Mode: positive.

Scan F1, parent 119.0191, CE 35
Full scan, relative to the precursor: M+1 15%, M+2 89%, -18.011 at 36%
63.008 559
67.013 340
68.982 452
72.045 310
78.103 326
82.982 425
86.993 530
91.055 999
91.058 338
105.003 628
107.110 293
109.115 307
Likely magnesium adduct ion: MgC2H7O4+. This scan alone may not settle the call. Elutes at 13.9 min.

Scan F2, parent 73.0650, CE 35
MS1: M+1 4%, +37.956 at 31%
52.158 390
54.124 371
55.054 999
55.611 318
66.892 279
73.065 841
Ion formula C4H9O+; adduct and structure open. Elutes at 13.9 min.

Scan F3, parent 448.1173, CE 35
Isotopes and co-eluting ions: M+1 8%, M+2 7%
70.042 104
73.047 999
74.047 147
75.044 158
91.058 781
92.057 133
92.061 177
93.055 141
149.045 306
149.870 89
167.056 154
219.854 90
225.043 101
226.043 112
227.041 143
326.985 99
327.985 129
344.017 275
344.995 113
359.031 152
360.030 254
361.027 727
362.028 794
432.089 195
Reads as metal adduct ion. Elutes at 13.9 min.

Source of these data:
Source: Vibrio cholerae
Acquired on: Thermo Fusion Orbitrap
Study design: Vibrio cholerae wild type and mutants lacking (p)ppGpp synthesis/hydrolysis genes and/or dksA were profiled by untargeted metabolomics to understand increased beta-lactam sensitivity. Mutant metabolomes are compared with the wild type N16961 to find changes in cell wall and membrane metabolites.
Run details: material: bacterial cells; method: rp pos; strain: N16961 background; factor: mutanat; sample source: Bacterial origin
Data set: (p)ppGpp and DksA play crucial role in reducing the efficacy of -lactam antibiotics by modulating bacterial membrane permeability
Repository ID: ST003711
